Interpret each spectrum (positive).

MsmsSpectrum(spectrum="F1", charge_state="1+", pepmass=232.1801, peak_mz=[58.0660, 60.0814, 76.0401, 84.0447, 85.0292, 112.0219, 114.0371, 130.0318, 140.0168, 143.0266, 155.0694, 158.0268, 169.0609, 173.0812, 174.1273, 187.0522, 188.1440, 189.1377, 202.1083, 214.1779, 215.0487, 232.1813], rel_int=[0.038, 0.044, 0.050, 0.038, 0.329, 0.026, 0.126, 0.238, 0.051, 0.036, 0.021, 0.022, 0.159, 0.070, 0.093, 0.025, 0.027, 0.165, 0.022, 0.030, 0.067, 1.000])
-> Ion formula probably C14H22N3+. The call may need more than this one scan. RT = 4.5 min CE 30.

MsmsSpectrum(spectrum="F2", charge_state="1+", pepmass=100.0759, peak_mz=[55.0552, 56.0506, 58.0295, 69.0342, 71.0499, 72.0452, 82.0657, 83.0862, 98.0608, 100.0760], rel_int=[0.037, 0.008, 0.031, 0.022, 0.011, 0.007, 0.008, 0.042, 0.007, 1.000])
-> Mass differences fit H2O to 82.0657, CH5N to 69.0342, C3H6 to 58.0295, CH3NO to 55.0552. Peaks explained: 71.0499 C4H7O+, 69.0342 C4H5O+, 58.0295 C2H4NO+, 55.0552 C4H7+. Ion formula probably C5H10NO+. Estimated probability 0.85. RT = 4.5 min CE 30.

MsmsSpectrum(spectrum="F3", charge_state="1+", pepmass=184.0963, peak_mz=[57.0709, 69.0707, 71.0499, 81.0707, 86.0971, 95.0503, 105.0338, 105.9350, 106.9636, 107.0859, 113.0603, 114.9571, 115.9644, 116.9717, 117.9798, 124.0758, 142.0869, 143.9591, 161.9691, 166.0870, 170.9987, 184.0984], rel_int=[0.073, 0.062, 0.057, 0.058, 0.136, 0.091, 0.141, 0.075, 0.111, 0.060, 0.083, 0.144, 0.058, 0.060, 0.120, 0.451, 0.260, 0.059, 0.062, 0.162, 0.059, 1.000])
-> Mass differences fit H2O to 166.0870, C2H2O to 142.0869, C2H4O2 to 124.0758. [M+H-2H2O]+ of C9H17NO5; best candidate, uncertain: pantothenic acid, CC(C)(CO)C(O)C(=O)NCCC(=O)O. Another ion of the same compound would help confirm this. Estimated probability 0.54. RT = 4.5 min CE 30.

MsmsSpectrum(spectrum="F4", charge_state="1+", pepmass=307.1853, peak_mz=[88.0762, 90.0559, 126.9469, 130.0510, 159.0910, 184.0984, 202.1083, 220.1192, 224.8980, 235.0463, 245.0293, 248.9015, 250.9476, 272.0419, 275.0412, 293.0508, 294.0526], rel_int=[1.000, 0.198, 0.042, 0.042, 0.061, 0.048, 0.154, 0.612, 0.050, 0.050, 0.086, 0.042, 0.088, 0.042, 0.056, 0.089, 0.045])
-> Small ions: 88.0762 C4H10NO+. Ranked ion formulas (unconfirmed): C13H27N2O6+ 0.22. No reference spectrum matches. RT = 4.5 min CE 30.

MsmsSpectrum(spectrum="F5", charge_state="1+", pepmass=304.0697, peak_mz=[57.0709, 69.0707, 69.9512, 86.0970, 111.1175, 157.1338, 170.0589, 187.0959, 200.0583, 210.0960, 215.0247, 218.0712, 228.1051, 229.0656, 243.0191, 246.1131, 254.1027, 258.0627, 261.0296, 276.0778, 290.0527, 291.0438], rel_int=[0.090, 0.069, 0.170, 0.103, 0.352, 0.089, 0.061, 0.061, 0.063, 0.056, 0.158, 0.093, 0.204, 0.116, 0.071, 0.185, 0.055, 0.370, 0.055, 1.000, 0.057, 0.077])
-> Small ions: 86.0970 C5H12N+, 69.0707 C5H9+. Formula: undetermined. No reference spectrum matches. RT = 4.5 min CE 30.

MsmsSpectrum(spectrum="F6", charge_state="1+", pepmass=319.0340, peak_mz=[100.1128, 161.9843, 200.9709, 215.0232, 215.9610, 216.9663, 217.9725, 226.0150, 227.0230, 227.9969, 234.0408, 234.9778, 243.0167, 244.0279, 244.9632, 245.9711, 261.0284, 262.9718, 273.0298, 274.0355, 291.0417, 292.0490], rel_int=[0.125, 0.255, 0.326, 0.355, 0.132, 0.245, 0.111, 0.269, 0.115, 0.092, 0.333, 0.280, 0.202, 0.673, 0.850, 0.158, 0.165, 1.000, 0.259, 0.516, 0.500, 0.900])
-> Probably not a sample metabolite as such: iron adduct ion, FeC11H16N2O4Na+. Estimated probability 0.91. RT = 4.5 min CE 30.

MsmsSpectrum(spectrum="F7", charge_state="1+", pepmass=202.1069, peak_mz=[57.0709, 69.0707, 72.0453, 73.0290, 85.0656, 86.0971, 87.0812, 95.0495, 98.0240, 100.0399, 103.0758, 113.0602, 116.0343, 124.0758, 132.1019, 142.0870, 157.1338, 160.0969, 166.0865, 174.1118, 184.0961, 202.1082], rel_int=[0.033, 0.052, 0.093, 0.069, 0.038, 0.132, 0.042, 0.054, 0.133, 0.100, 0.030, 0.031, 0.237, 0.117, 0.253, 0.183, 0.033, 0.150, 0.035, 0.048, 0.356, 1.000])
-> Mass differences fit C2H2O to 160.0969, C2H4O2 to 142.0870. Main product ions: 132.1019 C6H14NO2+, 116.0343 C4H6NO3+. The ion is C9H16NO4+. Likely class: Organooxygen compounds. Estimated probability 1.00. RT = 4.5 min CE 30.

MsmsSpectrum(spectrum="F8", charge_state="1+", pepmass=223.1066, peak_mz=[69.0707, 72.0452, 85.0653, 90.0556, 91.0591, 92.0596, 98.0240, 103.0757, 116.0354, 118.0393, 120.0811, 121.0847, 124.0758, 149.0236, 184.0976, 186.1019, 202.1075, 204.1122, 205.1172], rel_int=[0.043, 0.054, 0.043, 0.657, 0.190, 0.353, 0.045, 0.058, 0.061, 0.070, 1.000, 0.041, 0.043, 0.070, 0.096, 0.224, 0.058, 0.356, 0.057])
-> Fragments: 184.0976 C9H14NO3+, 149.0236 C8H5O3+, 120.0811 C8H10N+, 90.0556 C3H8NO2+. Likely formula C11H14N2O3 ([M+H]+, ion C11H15N2O3+). Estimated probability 0.84. RT = 4.5 min CE 30.

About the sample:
Species: Homo sapiens
MS platform: Agilent 6545 QTOF
Run details: material: breast cancer cells; extract: 80% methanol; genotype: KDM2B knockdown (shKDM2B); strain: MDA-MB-231; chromatography: Reversed phase; Agilent InfityLab Poroshell 120 SB-C18 (100 x 2.1mm, 2.7um)
Project: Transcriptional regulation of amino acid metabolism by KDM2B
